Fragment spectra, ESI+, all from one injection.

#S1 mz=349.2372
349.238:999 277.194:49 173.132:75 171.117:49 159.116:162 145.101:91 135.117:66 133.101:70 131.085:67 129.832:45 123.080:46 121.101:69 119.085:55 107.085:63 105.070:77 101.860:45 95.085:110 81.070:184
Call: Ion C21H33O4+, likely [M+H]+ of C21H32O4; structure open. Class: Steroids and steroid derivatives. Confidence 0.88. Retention time: 3.5 min.
Possible structures for C21H32O4 [M+H]+ (probability): 17alpha,21-Dihydroxypregnenolone, CC12CCC(O)CC1=CCC1C2CCC2(C)C1CCC2(O)C(=O)CO, p=0.30; 5beta-dihydrocorticosterone, CC12CC(O)C3C(CCC4CC(=O)CCC43C)C1CCC2C(=O)CO, p=0.09; C#CC1(O)C(O)C(O)C2C3CCC4CC(O)CCC4(C)C3CCC21C, p=0.04; CC12CCC3C(CC(=O)C4CC(O)CCC43C)C1CCC2C(=O)CO (in silico), p=0.04; something else, p=0.53
Fragment ions: 81.070 C6H9+; 95.085 C7H11+; 105.070 C8H9+; 107.085 C8H11+; 119.085 C9H11+; 121.101 C9H13+; 123.080 C8H11O+; 131.085 C10H11+; 133.101 C10H13+; 135.117 C10H15+; 145.101 C11H13+; 159.116 C12H15+; 171.117 C13H15+; 173.132 C13H17+; 277.194 C21H25+ (H8O4 lost); 349.238 C21H33O4+ precursor

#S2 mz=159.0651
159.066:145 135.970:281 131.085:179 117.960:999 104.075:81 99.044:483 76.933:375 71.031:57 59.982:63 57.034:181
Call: Ion formula probably C7H11O4+. A better scan would help confirm this. Retention time: 3.5 min.

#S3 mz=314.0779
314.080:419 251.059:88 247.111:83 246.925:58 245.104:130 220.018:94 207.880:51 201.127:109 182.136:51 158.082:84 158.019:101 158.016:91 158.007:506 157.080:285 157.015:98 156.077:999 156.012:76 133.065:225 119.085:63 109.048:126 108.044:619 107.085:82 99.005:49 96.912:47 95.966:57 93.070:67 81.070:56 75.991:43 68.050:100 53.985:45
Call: By mass alone: 156.077 C6H10N3O2+, 119.085 C9H11+, 108.044 C6H6NO+, 107.085 C8H11+, 93.070 C7H9+. Retention time: 3.6 min.

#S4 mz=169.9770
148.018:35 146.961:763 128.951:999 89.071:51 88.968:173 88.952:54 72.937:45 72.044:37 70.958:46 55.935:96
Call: Likely inorganic or metal-containing ion. Confidence 0.80. Retention time: 3.6 min.

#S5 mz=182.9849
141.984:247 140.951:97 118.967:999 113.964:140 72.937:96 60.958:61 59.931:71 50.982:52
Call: Likely inorganic or metal-containing ion. Confidence 0.80. Retention time: 3.7 min.

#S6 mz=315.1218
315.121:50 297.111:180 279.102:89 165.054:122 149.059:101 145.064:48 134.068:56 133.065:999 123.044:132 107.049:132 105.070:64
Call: [M+H]+ of C18H18O5; a weak lead is 6-Hydroxyenterolactone, O=C1OCC(Cc2cccc(O)c2)C1Cc1cc(O)ccc1O or something close to it. Class: Furanoid lignans. Confidence 0.52. Retention time: 3.6 min.
Possible structures for C18H18O5 [M+H]+ (probability): 5-Hydroxyenterolactone, O=C1OCC(Cc2cccc(O)c2)C1Cc1cc(O)cc(O)c1, p=0.26; 4'-Hydroxyenterolactone, O=C1OCC(Cc2ccc(O)c(O)c2)C1Cc1cccc(O)c1, p=0.10; 4-Hydroxyenterolactone, O=C1OCC(Cc2cccc(O)c2)C1Cc1ccc(O)c(O)c1, p=0.08; 6'-Hydroxyenterolactone, O=C1OCC(Cc2cc(O)ccc2O)C1Cc1cccc(O)c1, p=0.04; 6-Hydroxyenterolactone, O=C1OCC(Cc2cccc(O)c2)C1Cc1cc(O)ccc1O, p=0.04; something else, p=0.48
Fragment ions: 105.070 C8H9+; 107.049 C7H7O+; 123.044 C7H7O2+; 133.065 C9H9O+; 145.064 C10H9O+; 149.059 C9H9O2+; 165.054 C9H9O3+; 279.102 C18H15O3+ (2 H2O lost); 297.111 C18H17O4+ (H2O lost); 315.121 C18H19O5+ precursor

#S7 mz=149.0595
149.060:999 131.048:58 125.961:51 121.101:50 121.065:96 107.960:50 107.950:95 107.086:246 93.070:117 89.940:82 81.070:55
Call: Ion formula probably C9H9O2+. Retention time: 3.6 min.

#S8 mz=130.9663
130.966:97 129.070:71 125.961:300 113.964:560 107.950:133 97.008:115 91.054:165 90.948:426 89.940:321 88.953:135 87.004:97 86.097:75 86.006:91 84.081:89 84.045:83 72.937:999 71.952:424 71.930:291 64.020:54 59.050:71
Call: Likely inorganic or metal-containing ion. Confidence 0.80. Retention time: 3.5 min.

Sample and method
Species: Rattus norvegicus
Instrument: Q Exactive
Study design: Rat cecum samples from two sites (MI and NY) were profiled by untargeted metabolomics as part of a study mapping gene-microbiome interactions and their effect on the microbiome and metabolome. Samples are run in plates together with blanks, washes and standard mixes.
Sample: setting: site NY; method: C18 reverse phase, positive mode, Q Exactive; material: cecum; extract: 50% MeOH
Data set: CMI - SEED - Cecum Metabolomics
